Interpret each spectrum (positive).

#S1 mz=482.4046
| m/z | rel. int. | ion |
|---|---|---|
| 89.0602 | 100 |  |
| 133.0860 | 59 |  |
| 283.1751 | 43 | C12H27O7+ |
| 177.1123 | 17 |  |
| 239.1494 | 4 |  |
| 195.1229 | 3 |  |
| 465.3804 | 2 |  |
| 283.2066 | 2 |  |
Assignment: Ion C25H56NO7+, likely [M+NH4]+ of C25H52O7; structure open. tR 11.0 min.
Possible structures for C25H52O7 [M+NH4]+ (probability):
- CCCCCCCCCCCCCOCCOCCOCCOCCOCCOCCO 0.27
- CCCCCCCCCCCC(C)OCCOCCOCCOCCOCCOCCO (in silico) 0.08
- something else 0.65

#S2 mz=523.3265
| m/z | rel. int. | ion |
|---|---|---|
| 455.2792 | 100 | C28H39O5+ (loss of CH8O3) |
| 437.2688 | 50 | C28H37O4+ (loss of CH10O4) |
| 473.2900 | 26 | C28H41O6+ (loss of CH6O2) |
| 427.2839 | 16 | C27H39O4+ (loss of C2H8O4) |
| 299.2007 | 15 | C20H27O2+ |
| 83.0498 | 14 | C5H7O+ |
| 383.2219 | 14 |  |
| 109.1016 | 14 | C8H13+ |
| 127.0755 | 12 | C7H11O2+ |
| 419.2581 | 11 | C28H35O3+ |
| 365.2109 | 11 |  |
| 327.1958 | 10 |  |
| 155.0703 | 10 | C8H11O3+ |
| 245.1536 | 9 | C16H21O2+ |
| 371.2216 | 8 |  |
| 149.0961 | 8 | C10H13O+ |
| 401.2328 | 7 |  |
| 95.0495 | 7 | C6H7O+ |
Assignment: Ion C29H47O8+, likely [M+H]+ of C29H46O8; structure open. tR 11.0 min.

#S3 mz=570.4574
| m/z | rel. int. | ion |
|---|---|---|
| 89.0603 | 100 | C4H9O2+ |
| 133.0861 | 48 |  |
| 85.1018 | 19 | C6H13+ |
| 177.1123 | 13 | C8H17O4+ |
| 553.4297 | 6 |  |
| 117.0914 | 5 | C6H13O2+ |
| 271.2636 | 4 | C17H35O2+ |
| 87.0446 | 4 |  |
| 111.1172 | 3 |  |
| 371.2282 | 3 |  |
| 97.1016 | 3 |  |
| 83.0862 | 3 |  |
| 131.0705 | 2 |  |
Assignment: Ion C29H64NO9+, likely [M+NH4]+ of C29H60O9; structure open. Class: Organooxygen compounds. tR 11.1 min.
Possible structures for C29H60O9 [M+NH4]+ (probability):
- CCCCCCCCCCCCCOCCOCCOCCOCCOCCOCCOCCOCCO 0.24
- CCCCCCCCCCCCOCCOCCOCCOCCOCCOCCOCCOCCOC 0.04
- CC(C)CCCCCCCCCCOCCOCCOCCOCCOCCOCCOCCOCCO 0.03
- something else 0.69

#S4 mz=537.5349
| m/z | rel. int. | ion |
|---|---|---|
| 282.2790 | 100 | C18H36NO+ |
| 281.2950 | 28 | C18H37N2+ |
| 355.0699 | 24 |  |
| 91.0579 | 21 |  |
| 285.0095 | 19 |  |
| 299.3057 | 18 | C18H39N2O+ |
| 223.0637 | 12 |  |
| 225.0430 | 11 |  |
| 299.0615 | 10 |  |
| 268.9782 | 7 |  |
| 537.5349 | 4 | C34H69N2O2+ precursor |
| 303.0201 | 4 |  |
| 227.0222 | 3 |  |
| 356.0707 | 3 |  |
| 373.0815 | 3 |  |
| 371.1005 | 3 |  |
Assignment: Tentatively N-[2-(hexadecanoylamino)ethyl]hexadecanamide, CCCCCCCCCCCCCCCC(=O)NCCNC(=O)CCCCCCCCCCCCCCC or a related isomer (C34H68N2O2, [M+H]+). Class: Fatty Acyls. tR 11.1 min.
Possible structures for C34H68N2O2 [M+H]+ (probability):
- N-[2-(hexadecanoylamino)ethyl]hexadecanamide, CCCCCCCCCCCCCCCC(=O)NCCNC(=O)CCCCCCCCCCCCCCC 0.57
- something else 0.43

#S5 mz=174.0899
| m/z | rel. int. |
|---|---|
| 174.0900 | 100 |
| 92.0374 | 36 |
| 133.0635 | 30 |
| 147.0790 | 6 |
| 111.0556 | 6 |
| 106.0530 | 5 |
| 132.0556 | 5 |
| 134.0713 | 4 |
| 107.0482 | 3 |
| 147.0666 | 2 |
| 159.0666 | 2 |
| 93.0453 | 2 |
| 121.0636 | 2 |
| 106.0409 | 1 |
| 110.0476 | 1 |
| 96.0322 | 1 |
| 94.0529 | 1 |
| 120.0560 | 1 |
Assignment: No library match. Formula: undetermined. Neutral losses: HCN to 147.0790. By mass alone: 159.0666 C8H7N4+, 147.0666 C7H7N4+, 134.0713 C7H8N3+, 132.0556 C7H6N3+. tR 11.2 min.

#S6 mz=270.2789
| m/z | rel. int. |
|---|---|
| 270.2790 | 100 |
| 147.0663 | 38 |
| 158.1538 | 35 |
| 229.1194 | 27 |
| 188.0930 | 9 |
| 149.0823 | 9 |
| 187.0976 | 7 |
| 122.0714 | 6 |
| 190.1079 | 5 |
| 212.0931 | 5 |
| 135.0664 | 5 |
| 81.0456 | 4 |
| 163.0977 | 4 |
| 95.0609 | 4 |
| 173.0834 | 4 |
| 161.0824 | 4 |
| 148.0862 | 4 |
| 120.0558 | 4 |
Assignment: Composition C17H36NO+; not identified further. A better scan would help confirm this. tR 11.2 min.

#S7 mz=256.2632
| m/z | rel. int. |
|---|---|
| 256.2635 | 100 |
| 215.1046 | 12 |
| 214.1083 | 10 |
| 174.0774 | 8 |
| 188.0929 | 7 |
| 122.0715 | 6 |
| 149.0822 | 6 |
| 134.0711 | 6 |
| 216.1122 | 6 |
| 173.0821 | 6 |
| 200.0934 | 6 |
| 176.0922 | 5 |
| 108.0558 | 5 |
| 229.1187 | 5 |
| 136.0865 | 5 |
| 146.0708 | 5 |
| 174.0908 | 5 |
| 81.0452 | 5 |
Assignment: Ion formula probably C16H34NO+. A better scan would help confirm this. tR 11.2 min.

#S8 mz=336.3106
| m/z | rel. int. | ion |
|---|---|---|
| 89.0602 | 100 |  |
| 151.0966 | 68 | C6H15O4+ |
| 133.0860 | 31 |  |
| 319.2832 | 17 |  |
| 85.1019 | 14 | C6H13+ |
| 107.0707 | 6 | C4H11O3+ |
| 97.1017 | 6 | C7H13+ |
| 95.0860 | 4 | C7H11+ |
| 109.1014 | 4 |  |
| 83.0859 | 3 |  |
| 81.0705 | 3 |  |
| 121.1013 | 2 |  |
| 91.0550 | 2 |  |
| 123.1175 | 2 |  |
Assignment: [M+NH4]+ of C18H38O4; probably Triethylene Glycol Monododecyl Ether, CCCCCCCCCCCCOCCOCCOCCO or a near isomer. tR 11.3 min.
Possible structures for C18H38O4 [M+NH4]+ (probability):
- Triethylene Glycol Monododecyl Ether, CCCCCCCCCCCCOCCOCCOCCO 0.72
- 2-[2-[2-(10-methylundecoxy)ethoxy]ethoxy]ethanol, CC(C)CCCCCCCCCOCCOCCOCCO 0.06
- 2-[2-[2-(3-methylundecoxy)ethoxy]ethoxy]ethanol, CCCCCCCCC(C)CCOCCOCCOCCO 0.05
- 2-[2-[2-(9-methylundecoxy)ethoxy]ethoxy]ethanol, CCC(C)CCCCCCCCOCCOCCOCCO 0.04
- 2-[2-[2-(5-methylundecoxy)ethoxy]ethoxy]ethanol, CCCCCCC(C)CCCCOCCOCCOCCO 0.03
- something else 0.10

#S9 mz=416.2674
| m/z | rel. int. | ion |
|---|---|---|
| 151.0966 | 100 | C6H15O4+ |
| 319.2842 | 94 | C18H39O4+ (loss of H3NO3S) |
| 89.0603 | 94 | C4H9O2+ |
| 133.0861 | 36 |  |
| 85.1018 | 14 | C6H13+ |
| 107.0706 | 5 | C4H11O3+ |
| 257.2478 | 5 | C16H33O2+ |
| 97.1016 | 2 |  |
Assignment: [M+NH4]+ of C18H38O7S; probably 2-[2-(2-dodecoxyethoxy)ethoxy]ethyl hydrogen sulfate, CCCCCCCCCCCCOCCOCCOCCOS(=O)(=O)O or a near isomer. tR 11.3 min.
Possible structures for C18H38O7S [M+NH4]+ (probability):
- 2-[2-(2-dodecoxyethoxy)ethoxy]ethyl hydrogen sulfate, CCCCCCCCCCCCOCCOCCOCCOS(=O)(=O)O 0.70
- something else 0.30

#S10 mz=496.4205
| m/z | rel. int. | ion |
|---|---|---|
| 89.0602 | 100 |  |
| 133.0860 | 57 |  |
| 479.3945 | 20 | C26H55O7+ (loss of NH3) |
| 283.1748 | 16 |  |
| 177.1122 | 16 |  |
| 85.1018 | 16 | C6H13+ |
| 285.2790 | 6 |  |
| 97.1016 | 6 | C7H13+ |
| 83.0862 | 4 | C6H11+ |
| 117.0914 | 4 |  |
| 111.1171 | 4 |  |
| 195.1226 | 3 |  |
| 329.3045 | 3 |  |
| 239.1494 | 3 |  |
| 87.0446 | 2 |  |
| 391.3430 | 2 |  |
Assignment: Tentatively 3,6,9,12,15,18-Hexaoxadotriacontan-1-ol, CCCCCCCCCCCCCCOCCOCCOCCOCCOCCOCCO or a related isomer (C26H54O7, [M+NH4]+). tR 11.3 min.
Possible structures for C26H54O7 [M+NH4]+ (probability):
- 3,6,9,12,15,18-Hexaoxadotriacontan-1-ol, CCCCCCCCCCCCCCOCCOCCOCCOCCOCCOCCO 0.59
- something else 0.41

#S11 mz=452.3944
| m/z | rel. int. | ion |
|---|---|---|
| 89.0602 | 100 |  |
| 133.0860 | 55 |  |
| 435.3679 | 21 | C24H51O6+ (loss of NH3) |
| 239.1488 | 20 | C10H23O6+ |
| 85.1017 | 15 | C6H13+ |
| 177.1122 | 8 |  |
| 151.0965 | 4 | C6H15O4+ |
| 83.0861 | 4 | C6H11+ |
| 97.1016 | 4 | C7H13+ |
| 285.2790 | 3 |  |
| 195.1226 | 3 |  |
| 117.0913 | 3 |  |
| 111.1174 | 2 |  |
| 107.0708 | 2 |  |
Assignment: [M+NH4]+ of C24H50O6; probably CCCCCCCCCCCCCCOCCOCCOCCOCCOCCO or a near isomer. tR 11.3 min.
Possible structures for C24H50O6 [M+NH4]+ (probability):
- CCCCCCCCCCCCCCOCCOCCOCCOCCOCCO 0.73
- something else 0.27

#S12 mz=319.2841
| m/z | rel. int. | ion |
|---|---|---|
| 89.0602 | 100 |  |
| 151.0966 | 24 | C6H15O4+ |
| 85.1017 | 16 | C6H13+ |
| 133.0861 | 13 |  |
| 95.0860 | 12 | C7H11+ |
| 81.0705 | 9 | C6H9+ |
| 107.0860 | 9 | C8H11+ |
| 109.1016 | 8 | C8H13+ |
| 301.1441 | 7 |  |
| 157.1014 | 6 |  |
| 301.1784 | 5 |  |
| 121.1014 | 5 | C9H13+ |
| 185.1326 | 5 |  |
| 123.1177 | 5 | C9H15+ |
| 159.1171 | 5 |  |
| 83.0861 | 4 | C6H11+ |
| 213.1270 | 4 |  |
| 97.1018 | 4 | C7H13+ |
Assignment: [M+H]+ of C18H38O4; probably Triethylene Glycol Monododecyl Ether, CCCCCCCCCCCCOCCOCCOCCO or a near isomer. tR 11.3 min.
Possible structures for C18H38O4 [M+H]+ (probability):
- Triethylene Glycol Monododecyl Ether, CCCCCCCCCCCCOCCOCCOCCO 0.77
- something else 0.23

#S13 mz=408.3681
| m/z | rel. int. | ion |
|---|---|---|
| 89.0602 | 100 |  |
| 133.0860 | 41 |  |
| 195.1227 | 33 | C8H19O5+ |
| 391.3417 | 29 | C22H47O5+ (loss of NH3) |
| 85.1017 | 14 | C6H13+ |
| 177.1121 | 8 |  |
| 151.0965 | 6 | C6H15O4+ |
| 107.0706 | 5 | C4H11O3+ |
| 97.1018 | 4 |  |
| 83.0861 | 3 |  |
| 285.2788 | 2 |  |
Assignment: Tentatively 2-[2-[2-(2-tetradecoxyethoxy)ethoxy]ethoxy]ethanol, CCCCCCCCCCCCCCOCCOCCOCCOCCO or a related isomer (C22H46O5, [M+NH4]+). tR 11.3 min.
Possible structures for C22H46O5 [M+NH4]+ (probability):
- 2-[2-[2-(2-tetradecoxyethoxy)ethoxy]ethoxy]ethanol, CCCCCCCCCCCCCCOCCOCCOCCOCCO 0.69
- something else 0.31

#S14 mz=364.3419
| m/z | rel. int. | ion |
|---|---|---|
| 89.0602 | 100 |  |
| 151.0965 | 72 | C6H15O4+ |
| 133.0861 | 29 |  |
| 347.3157 | 18 | C20H43O4+ (loss of NH3) |
| 85.1018 | 13 | C6H13+ |
| 149.0233 | 7 |  |
| 107.0704 | 5 | C4H11O3+ |
| 150.0271 | 3 |  |
| 97.1014 | 3 |  |
| 83.0860 | 2 |  |
Assignment: Tentatively 2-[2-(2-tetradecoxyethoxy)ethoxy]ethanol, CCCCCCCCCCCCCCOCCOCCOCCO or a related isomer (C20H42O4, [M+NH4]+). Class: Organooxygen compounds. tR 11.3 min.
Possible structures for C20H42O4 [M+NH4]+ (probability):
- 2-[2-(2-tetradecoxyethoxy)ethoxy]ethanol, CCCCCCCCCCCCCCOCCOCCOCCO 0.61
- something else 0.39

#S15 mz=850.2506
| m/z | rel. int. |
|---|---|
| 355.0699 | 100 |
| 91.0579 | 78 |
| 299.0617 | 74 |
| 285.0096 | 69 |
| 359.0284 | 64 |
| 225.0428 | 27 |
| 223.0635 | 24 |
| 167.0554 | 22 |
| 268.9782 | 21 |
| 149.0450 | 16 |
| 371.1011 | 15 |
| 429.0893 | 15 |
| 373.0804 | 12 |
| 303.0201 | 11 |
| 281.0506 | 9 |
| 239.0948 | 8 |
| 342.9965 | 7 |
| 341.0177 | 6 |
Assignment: Reads as siloxane background ion. tR 11.3 min.

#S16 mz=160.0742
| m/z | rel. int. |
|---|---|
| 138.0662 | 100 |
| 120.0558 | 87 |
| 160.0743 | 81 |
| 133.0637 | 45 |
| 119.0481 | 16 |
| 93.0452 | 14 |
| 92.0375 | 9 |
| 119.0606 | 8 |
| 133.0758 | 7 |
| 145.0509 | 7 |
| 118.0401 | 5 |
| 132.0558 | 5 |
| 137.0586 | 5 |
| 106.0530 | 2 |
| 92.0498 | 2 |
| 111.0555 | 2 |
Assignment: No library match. Formula: undetermined. Neutral losses: HCN to 133.0637. By mass alone: 145.0509 C7H5N4+, 132.0558 C7H6N3+, 120.0558 C6H6N3+, 119.0606 C7H7N2+, 118.0401 C6H4N3+, 93.0452 C5H5N2+. tR 11.4 min.

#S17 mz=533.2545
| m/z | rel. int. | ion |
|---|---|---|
| 533.2546 | 100 | C33H33N4O3+ precursor |
| 515.2442 | 62 | C33H31N4O2+ (loss of H2O) |
| 500.2208 | 13 | C32H28N4O2+• |
| 505.2607 | 4 | C32H33N4O2+ (loss of CO) |
| 471.2547 | 4 | C32H31N4+ (loss of CH2O3) |
| 486.2018 | 3 |  |
| 487.2529 | 3 |  |
| 485.1955 | 3 |  |
| 471.1820 | 2 |  |
| 499.2118 | 2 |  |
| 456.2296 | 2 |  |
| 461.2346 | 2 |  |
Assignment: Ion C33H33N4O3+, likely [M+H]+ of C33H32N4O3; structure open. tR 11.4 min.

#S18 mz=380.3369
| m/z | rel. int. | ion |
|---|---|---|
| 89.0602 | 100 |  |
| 133.0860 | 43 |  |
| 195.1228 | 39 | C8H19O5+ |
| 363.3103 | 38 | C20H43O5+ (loss of NH3) |
| 85.1018 | 16 | C6H13+ |
| 177.1121 | 8 |  |
| 151.0966 | 6 | C6H15O4+ |
| 107.0704 | 4 | C4H11O3+ |
| 257.2478 | 4 |  |
| 97.1017 | 3 |  |
Assignment: [M+NH4]+ of C20H42O5; probably 3,6,9,12-Tetraoxatetracosan-1-ol, CCCCCCCCCCCCOCCOCCOCCOCCO or a near isomer. tR 11.4 min.
Possible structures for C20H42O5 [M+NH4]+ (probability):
- 3,6,9,12-Tetraoxatetracosan-1-ol, CCCCCCCCCCCCOCCOCCOCCOCCO 0.83
- 2-[2-[2-[2-(3-methylundecoxy)ethoxy]ethoxy]ethoxy]ethanol, CCCCCCCCC(C)CCOCCOCCOCCOCCO 0.06
- something else 0.11

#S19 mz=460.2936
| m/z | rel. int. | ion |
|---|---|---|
| 363.3105 | 100 | C20H43O5+ (loss of H3NO3S) |
| 89.0603 | 76 | C4H9O2+ |
| 195.1228 | 37 | C8H19O5+ |
| 133.0860 | 33 |  |
| 85.1018 | 12 | C6H13+ |
| 177.1123 | 9 | C8H17O4+ |
| 151.0967 | 5 | C6H15O4+ |
| 257.2474 | 5 | C16H33O2+ |
| 107.0706 | 4 | C4H11O3+ |
| 97.1016 | 2 |  |
Assignment: [M+NH4]+ of C20H42O8S; probably CCCCCCCCCCCCOCCOCCOCCOCCOS(=O)(=O)O or a near isomer. tR 11.4 min.
Possible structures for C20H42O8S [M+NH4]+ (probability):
- CCCCCCCCCCCCOCCOCCOCCOCCOS(=O)(=O)O 0.75
- something else 0.25

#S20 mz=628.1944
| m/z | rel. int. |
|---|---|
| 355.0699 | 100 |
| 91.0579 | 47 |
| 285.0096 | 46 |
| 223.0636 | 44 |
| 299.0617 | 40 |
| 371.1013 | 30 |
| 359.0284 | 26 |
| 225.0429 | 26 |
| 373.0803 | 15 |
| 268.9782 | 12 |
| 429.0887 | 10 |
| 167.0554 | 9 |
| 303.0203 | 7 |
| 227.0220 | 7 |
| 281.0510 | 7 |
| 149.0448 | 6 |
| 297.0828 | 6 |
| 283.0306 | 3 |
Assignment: Reads as siloxane background ion. tR 11.5 min.

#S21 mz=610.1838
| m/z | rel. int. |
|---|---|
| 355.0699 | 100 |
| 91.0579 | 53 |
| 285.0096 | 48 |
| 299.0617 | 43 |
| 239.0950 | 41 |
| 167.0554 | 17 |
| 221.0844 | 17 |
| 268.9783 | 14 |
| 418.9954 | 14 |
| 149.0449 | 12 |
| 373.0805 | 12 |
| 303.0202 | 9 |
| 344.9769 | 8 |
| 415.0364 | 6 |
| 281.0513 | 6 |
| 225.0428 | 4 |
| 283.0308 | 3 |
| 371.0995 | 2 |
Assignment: Reads as siloxane background ion. tR 11.5 min.

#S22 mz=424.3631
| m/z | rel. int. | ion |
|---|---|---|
| 89.0603 | 100 |  |
| 133.0861 | 57 |  |
| 407.3369 | 27 | C22H47O6+ (loss of NH3) |
| 239.1488 | 18 | C10H23O6+ |
| 85.1018 | 17 | C6H13+ |
| 177.1123 | 11 |  |
| 257.2467 | 6 |  |
| 151.0968 | 5 | C6H15O4+ |
| 97.1018 | 5 | C7H13+ |
| 111.1171 | 4 |  |
| 195.1232 | 3 |  |
| 301.2748 | 2 |  |
| 99.1173 | 2 |  |
Assignment: [M+NH4]+ of C22H46O6; probably Laureth-5, CCCCCCCCCCCCOCCOCCOCCOCCOCCO or a near isomer. Class: Organooxygen compounds. tR 11.5 min.
Possible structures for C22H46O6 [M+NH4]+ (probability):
- Laureth-5, CCCCCCCCCCCCOCCOCCOCCOCCOCCO 0.82
- something else 0.18

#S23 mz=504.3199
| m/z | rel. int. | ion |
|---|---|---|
| 89.0602 | 100 | C4H9O2+ |
| 407.3365 | 66 | C22H47O6+ (loss of H3NO3S) |
| 133.0860 | 54 |  |
| 239.1487 | 21 | C10H23O6+ |
| 85.1017 | 15 | C6H13+ |
| 177.1124 | 9 | C8H17O4+ |
| 257.2472 | 7 |  |
| 151.0966 | 5 | C6H15O4+ |
| 97.1017 | 4 |  |
| 195.1228 | 3 |  |
| 111.1170 | 3 |  |
| 83.0862 | 2 |  |
Assignment: [M+NH4]+ of C22H46O9S; probably C12-alkyl-5-ethoxy-sulfate, CCCCCCCCCCCCOCCOCCOCCOCCOCCOS(=O)(=O)O or a near isomer. tR 11.5 min.
Possible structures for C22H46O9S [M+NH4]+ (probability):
- C12-alkyl-5-ethoxy-sulfate, CCCCCCCCCCCCOCCOCCOCCOCCOCCOS(=O)(=O)O 0.74
- something else 0.26

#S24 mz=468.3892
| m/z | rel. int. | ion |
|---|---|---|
| 89.0603 | 100 |  |
| 133.0860 | 53 |  |
| 451.3631 | 17 | C24H51O7+ (loss of NH3) |
| 177.1123 | 17 |  |
| 85.1018 | 16 | C6H13+ |
| 283.1753 | 12 | C12H27O7+ |
| 257.2473 | 8 | C16H33O2+ |
| 97.1015 | 4 | C7H13+ |
| 111.1171 | 4 |  |
| 117.0912 | 4 |  |
| 301.2738 | 3 |  |
| 213.2213 | 3 |  |
| 195.1229 | 3 |  |
| 87.0443 | 3 |  |
| 99.1174 | 2 |  |
| 239.1488 | 2 |  |
Assignment: Ion C24H54NO7+, likely [M+NH4]+ of C24H50O7; structure open. Class: Organooxygen compounds. tR 11.6 min.
Possible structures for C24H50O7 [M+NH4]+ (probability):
- Hexaethylene glycol monododecyl ether, CCCCCCCCCCCCOCCOCCOCCOCCOCCOCCO 0.38
- CCCCCCCCCCC(C)OCCOCCOCCOCCOCCOCCO (in silico) 0.05
- something else 0.57

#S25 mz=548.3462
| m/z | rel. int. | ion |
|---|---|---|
| 89.0602 | 100 | C4H9O2+ |
| 451.3629 | 69 | C24H51O7+ (loss of H3NO3S) |
| 133.0860 | 54 |  |
| 283.1747 | 18 |  |
| 177.1120 | 17 | C8H17O4+ |
| 85.1018 | 14 | C6H13+ |
| 257.2473 | 12 | C16H33O2+ |
| 468.3896 | 8 |  |
| 301.2730 | 6 |  |
| 117.0913 | 4 |  |
| 99.1173 | 3 |  |
| 111.1170 | 3 |  |
| 87.0447 | 3 |  |
| 97.1017 | 3 |  |
| 195.1231 | 2 |  |
| 239.1486 | 2 |  |
| 113.1327 | 2 |  |
Assignment: Tentatively CCCCCCCCCCCCOCCOCCOCCOCCOCCOCCOS(=O)(=O)O or a related isomer (C24H50O10S, [M+NH4]+). tR 11.6 min.
Possible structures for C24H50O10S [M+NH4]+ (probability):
- CCCCCCCCCCCCOCCOCCOCCOCCOCCOCCOS(=O)(=O)O 0.70
- something else 0.30

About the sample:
Source given for the study: environmental samples
Instrument: Q Exactive
Preparation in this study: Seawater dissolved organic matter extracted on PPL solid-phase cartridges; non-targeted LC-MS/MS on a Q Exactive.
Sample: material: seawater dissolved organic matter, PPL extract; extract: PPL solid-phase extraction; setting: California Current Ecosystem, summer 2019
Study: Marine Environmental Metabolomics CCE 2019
